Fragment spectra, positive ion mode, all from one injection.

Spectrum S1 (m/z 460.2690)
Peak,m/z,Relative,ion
1,460.269,999,precursor
2,415.212,668,C24H31O6+
3,119.086,476,C9H11+
4,135.081,145,C9H11O+
5,281.138,98,C15H21O5+
6,295.118,22,
Interpretation: Tentative composition C26H38NO6+. Confidence 0.59. RT = 0.5 min

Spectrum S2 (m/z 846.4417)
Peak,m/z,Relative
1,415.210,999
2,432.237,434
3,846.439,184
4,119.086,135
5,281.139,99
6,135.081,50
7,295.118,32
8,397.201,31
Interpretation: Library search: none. No confident formula. By mass alone: 135.081 C9H11O+, 119.086 C9H11+. RT = 0.5 min

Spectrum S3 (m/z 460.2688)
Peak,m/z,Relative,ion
1,460.270,999,precursor
2,415.212,909,C24H31O6+
3,119.086,530,C9H11+
4,135.081,193,C9H11O+
5,281.139,127,C15H21O5+
6,425.234,51,C26H33O5+
7,133.065,40,C9H9O+
8,443.243,39,C26H35O6+
9,107.086,32,
10,309.172,31,
Interpretation: Tentative composition C26H38NO6+. Confidence 0.59. RT = 0.9 min

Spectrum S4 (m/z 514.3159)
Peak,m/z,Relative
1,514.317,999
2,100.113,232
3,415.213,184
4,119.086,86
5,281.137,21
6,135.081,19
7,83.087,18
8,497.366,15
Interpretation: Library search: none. No confident formula. By mass alone: 135.081 C9H11O+, 119.086 C9H11+. RT = 0.9 min

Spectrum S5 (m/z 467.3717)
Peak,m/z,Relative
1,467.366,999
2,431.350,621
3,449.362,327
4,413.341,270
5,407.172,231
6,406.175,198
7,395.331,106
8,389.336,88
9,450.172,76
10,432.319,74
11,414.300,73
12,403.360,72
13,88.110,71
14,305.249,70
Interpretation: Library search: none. No confident formula. Mass differences fit H2O to 449.362, 2 H2O to 431.350, 3 H2O to 413.341. RT = 1.2 min

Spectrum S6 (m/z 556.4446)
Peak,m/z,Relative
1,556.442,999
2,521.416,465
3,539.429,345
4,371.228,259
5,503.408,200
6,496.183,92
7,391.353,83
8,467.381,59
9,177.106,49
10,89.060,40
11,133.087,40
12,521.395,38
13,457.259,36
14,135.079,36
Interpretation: Tentative composition C28H62NO9+. A better scan would help confirm this. RT = 1.2 min

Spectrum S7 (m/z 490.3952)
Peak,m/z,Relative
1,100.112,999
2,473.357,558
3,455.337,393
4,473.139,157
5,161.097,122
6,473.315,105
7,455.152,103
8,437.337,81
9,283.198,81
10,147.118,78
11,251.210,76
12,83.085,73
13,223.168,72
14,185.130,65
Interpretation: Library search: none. No confident formula. By mass alone: 100.112 C6H14N+, 83.085 C6H11+. RT = 1.7 min

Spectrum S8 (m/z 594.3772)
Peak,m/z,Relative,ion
1,594.377,999,precursor
2,184.073,238,C5H15NO4P+
3,559.472,108,
4,541.451,29,
5,576.470,24,
6,534.332,23,
7,497.070,19,
8,558.458,15,
9,456.143,14,
10,279.229,13,
11,463.368,13,
12,558.439,12,
13,447.348,11,C28H47O4+
14,512.202,10,
Interpretation: Tentatively the lipid PC 21:1;O (C29H56NO9P, [M+H]+). Confidence 0.53. RT = 2.0 min

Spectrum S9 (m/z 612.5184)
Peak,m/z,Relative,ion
1,577.482,999,C36H65O5+
2,595.492,699,C36H67O6+
3,559.471,539,C36H63O4+
4,612.516,190,precursor
5,552.437,144,C33H60O6+•
6,391.357,127,C26H47O2+
7,279.232,119,C18H31O2+
8,435.345,105,
9,405.374,103,C27H49O2+
10,295.193,79,
11,296.198,76,
12,525.374,62,
13,541.469,51,
14,297.243,49,C18H33O3+
Interpretation: Ion C36H70NO6+, likely [M+NH4]+ of C36H66O6; structure open. Confidence 0.86. RT = 2.1 min

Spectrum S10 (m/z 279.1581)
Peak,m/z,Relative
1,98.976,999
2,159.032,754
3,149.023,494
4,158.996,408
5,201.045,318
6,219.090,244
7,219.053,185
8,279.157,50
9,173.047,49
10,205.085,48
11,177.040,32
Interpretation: Probably not a sample metabolite as such: calcium adduct ion, CaC10H27N2O4+. Confidence 0.73. RT = 2.2 min

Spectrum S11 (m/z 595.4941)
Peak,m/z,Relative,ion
1,577.482,999,C36H65O5+
2,595.488,726,precursor
3,559.473,531,C36H63O4+
4,560.470,148,
5,391.365,123,
6,405.372,122,C27H49O2+
7,435.346,117,C27H47O4+
8,578.483,79,
9,279.229,76,
10,421.370,68,
11,560.491,68,
12,475.306,65,
13,535.305,57,
14,535.363,56,
Interpretation: Tentative composition C36H67O6+. Another ion of the same compound would help confirm this. Confidence 0.65. RT = 2.2 min

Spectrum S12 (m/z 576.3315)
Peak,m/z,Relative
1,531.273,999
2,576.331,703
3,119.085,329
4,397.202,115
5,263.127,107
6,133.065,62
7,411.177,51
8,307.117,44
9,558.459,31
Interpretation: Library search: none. Tentative formulas, best first: C35H46NO6+ 0.46. Mass differences fit C2H7N to 531.273. By mass alone: 119.085 C9H11+. RT = 2.6 min

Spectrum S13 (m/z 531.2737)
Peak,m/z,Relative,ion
1,531.274,999,precursor
2,119.086,569,C9H11+
3,133.065,108,C9H9O+
4,263.128,106,C15H19O4+
5,397.202,105,C24H29O5+
6,411.182,78,C24H27O6+
7,307.119,50,C16H19O6+
8,235.149,27,C18H19+
9,243.101,21,
Interpretation: Tentative composition C33H39O6+. Another ion of the same compound would help confirm this. Confidence 0.88. RT = 2.6 min

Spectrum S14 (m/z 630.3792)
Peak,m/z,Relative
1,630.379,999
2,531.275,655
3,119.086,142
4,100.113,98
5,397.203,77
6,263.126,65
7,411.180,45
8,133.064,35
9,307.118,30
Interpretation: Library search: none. No confident formula. By mass alone: 119.086 C9H11+, 100.113 C6H14N+. RT = 2.6 min

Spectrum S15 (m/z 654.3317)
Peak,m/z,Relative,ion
1,637.304,999,C33H51O8P2+
2,581.242,342,C29H43O8P2+
3,525.180,137,C25H35O8P2+
4,654.330,126,precursor
5,393.086,50,C15H23O8P2+
6,337.024,43,
7,469.118,37,
Interpretation: Tentatively CC(C)(C)c1ccc(OP2(=O)OCC3(CO2)COP(=O)(Oc2ccc(C(C)(C)C)cc2C(C)(C)C)OC3)c(C(C)(C)C)c1 (C33H50O8P2, [M+NH4]+). Confidence 0.63. RT = 2.7 min.
Possible structures for C33H50O8P2 [M+NH4]+ (probability): CC(C)(C)c1ccc(OP2(=O)OCC3(CO2)COP(=O)(Oc2ccc(C(C)(C)C)cc2C(C)(C)C)OC3)c(C(C)(C)C)c1 63% | other 37%

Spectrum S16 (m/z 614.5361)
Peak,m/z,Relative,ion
1,281.247,999,C18H33O2+
2,579.499,749,C36H67O5+
3,317.269,656,C18H37O4+
4,597.507,554,C36H69O6+
5,614.531,350,precursor
6,561.485,300,C36H65O4+
7,299.257,259,C18H35O3+
8,263.237,244,C18H31O+
9,245.226,160,C18H29+
10,554.262,107,
11,543.478,46,C36H63O3+
12,407.386,35,
13,297.243,34,
14,171.103,31,
Interpretation: Ion C36H72NO6+, likely [M+NH4]+ of C36H68O6; structure open. Confidence 0.90. RT = 3.0 min

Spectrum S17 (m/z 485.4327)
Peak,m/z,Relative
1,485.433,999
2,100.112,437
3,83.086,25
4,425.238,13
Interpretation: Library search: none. Tentative formulas, best first: C28H57N2O4+ 0.16. By mass alone: 100.112 C6H14N+, 83.086 C6H11+. RT = 3.0 min

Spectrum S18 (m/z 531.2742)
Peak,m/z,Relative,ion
1,531.273,999,precursor
2,119.086,494,C9H11+
3,397.200,108,C24H29O5+
4,133.065,97,C9H9O+
5,263.127,86,C15H19O4+
6,411.181,72,C24H27O6+
7,307.117,42,C16H19O6+
8,235.147,28,C18H19+
9,243.101,20,
Interpretation: Tentative composition C33H39O6+. Another ion of the same compound would help confirm this. Confidence 0.55. RT = 3.0 min

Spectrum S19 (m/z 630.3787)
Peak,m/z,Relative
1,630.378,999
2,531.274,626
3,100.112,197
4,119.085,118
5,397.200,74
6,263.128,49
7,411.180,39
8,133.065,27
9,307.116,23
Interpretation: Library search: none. Tentative formulas, best first: C39H52NO6+ 0.20. By mass alone: 119.085 C9H11+, 100.112 C6H14N+. RT = 3.0 min

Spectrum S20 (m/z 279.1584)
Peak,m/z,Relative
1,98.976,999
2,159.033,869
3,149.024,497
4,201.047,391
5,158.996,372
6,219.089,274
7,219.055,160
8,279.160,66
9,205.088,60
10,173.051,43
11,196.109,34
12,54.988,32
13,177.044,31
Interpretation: Tentative composition C16H23O4+. May be an in-source fragment. Much of the strong signal is not assigned to this ion. RT = 3.1 min

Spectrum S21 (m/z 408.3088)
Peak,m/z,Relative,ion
1,149.023,999,C8H5O3+
2,391.285,479,C24H39O4+
3,250.178,142,
4,167.033,124,C8H7O4+
5,408.309,120,precursor
6,221.175,117,C11H25O4+
7,279.158,92,C16H23O4+
8,266.172,38,
9,362.304,37,
Interpretation: Ion C24H42NO4+, likely [M+NH4]+ of C24H38O4; structure open. Confidence 0.87. RT = 3.2 min.
Possible structures for C24H38O4 [M+NH4]+ (probability): Bis(2-ethylhexyl) terephthalate, CCCCC(CC)COC(=O)c1ccc(C(=O)OCC(CC)CCCC)cc1 30% | bis(2-ethylhexyl) benzene-1,3-dicarboxylate, CCCCC(CC)COC(=O)c1cccc(C(=O)OCC(CC)CCCC)c1 9% | dioctyl benzene-1,4-dicarboxylate, CCCCCCCCOC(=O)c1ccc(C(=O)OCCCCCCCC)cc1 6% | bis(6-methylheptyl) benzene-1,3-dicarboxylate, CC(C)CCCCCOC(=O)c1cccc(C(=O)OCCCCCC(C)C)c1 4% | dioctyl benzene-1,3-dicarboxylate, CCCCCCCCOC(=O)c1cccc(C(=O)OCCCCCCCC)c1 4% | other 47%

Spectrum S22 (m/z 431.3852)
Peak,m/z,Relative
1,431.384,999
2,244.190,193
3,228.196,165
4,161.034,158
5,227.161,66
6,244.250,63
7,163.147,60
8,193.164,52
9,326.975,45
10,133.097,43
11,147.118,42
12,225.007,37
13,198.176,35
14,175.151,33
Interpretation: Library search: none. No confident formula. By mass alone: 163.147 C12H19+, 133.097 C5H13N2O2+. RT = 3.3 min

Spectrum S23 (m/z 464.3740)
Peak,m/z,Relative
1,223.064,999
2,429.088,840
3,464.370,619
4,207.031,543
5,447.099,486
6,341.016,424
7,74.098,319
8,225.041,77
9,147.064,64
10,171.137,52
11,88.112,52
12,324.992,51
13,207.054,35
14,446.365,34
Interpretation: Likely siloxane background ion. Confidence 0.95. RT = 3.3 min

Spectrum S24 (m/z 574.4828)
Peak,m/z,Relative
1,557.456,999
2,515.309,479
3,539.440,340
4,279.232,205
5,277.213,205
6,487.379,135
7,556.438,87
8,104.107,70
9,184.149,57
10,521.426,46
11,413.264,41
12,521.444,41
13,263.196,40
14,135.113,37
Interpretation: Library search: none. No confident formula. Mass differences fit NH3 to 557.456. By mass alone: 104.107 C5H14NO+. RT = 3.3 min

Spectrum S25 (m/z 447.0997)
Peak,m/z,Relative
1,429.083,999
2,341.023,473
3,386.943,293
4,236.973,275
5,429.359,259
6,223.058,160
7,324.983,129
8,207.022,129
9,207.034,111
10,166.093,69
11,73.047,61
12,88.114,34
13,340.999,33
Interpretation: Likely siloxane background ion. Confidence 0.95. RT = 3.6 min

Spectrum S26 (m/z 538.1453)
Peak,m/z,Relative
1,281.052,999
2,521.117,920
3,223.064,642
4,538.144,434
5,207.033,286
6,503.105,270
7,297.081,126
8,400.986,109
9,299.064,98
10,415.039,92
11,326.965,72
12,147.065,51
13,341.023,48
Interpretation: Likely siloxane background ion. Confidence 0.95. RT = 4.6 min

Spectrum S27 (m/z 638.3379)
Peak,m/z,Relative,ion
1,621.307,999,C33H51O7P2+
2,565.244,447,
3,509.182,317,C25H35O7P2+
4,335.176,163,
5,453.120,141,C21H27O7P2+
6,271.205,112,C19H27O+
7,622.350,108,
8,279.114,105,
9,623.122,104,
10,638.333,98,precursor
11,223.051,75,C11H12O3P+
12,622.750,58,
13,215.143,55,C15H19O+
14,397.059,49,C17H19O7P2+
Interpretation: Tentative composition C33H54NO7P2+. Confidence 0.59. RT = 4.7 min.
Possible structures for C33H50O7P2 [M+NH4]+ (probability): CC(C)(C)c1ccc(OP2OCC3(CO2)COP(=O)(Oc2ccc(C(C)(C)C)cc2C(C)(C)C)OC3)c(C(C)(C)C)c1 39% | other 61%

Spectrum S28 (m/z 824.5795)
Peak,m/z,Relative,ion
1,824.577,999,precursor
2,806.566,759,C46H81NO8P+
3,184.072,207,C5H15NO4P+
Interpretation: Tentative composition C46H83NO9P+. Confidence 0.59. RT = 4.9 min

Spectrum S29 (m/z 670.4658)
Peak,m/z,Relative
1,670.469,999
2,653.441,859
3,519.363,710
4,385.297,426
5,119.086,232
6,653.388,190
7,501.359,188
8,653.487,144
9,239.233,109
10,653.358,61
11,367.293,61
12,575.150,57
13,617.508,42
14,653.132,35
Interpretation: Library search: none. No confident formula. Mass differences fit NH3 to 653.441. By mass alone: 119.086 C9H11+. RT = 5.1 min

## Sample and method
Organism: Rattus norvegicus
This injection: material: plasma; method: RP LC-QTOF
Data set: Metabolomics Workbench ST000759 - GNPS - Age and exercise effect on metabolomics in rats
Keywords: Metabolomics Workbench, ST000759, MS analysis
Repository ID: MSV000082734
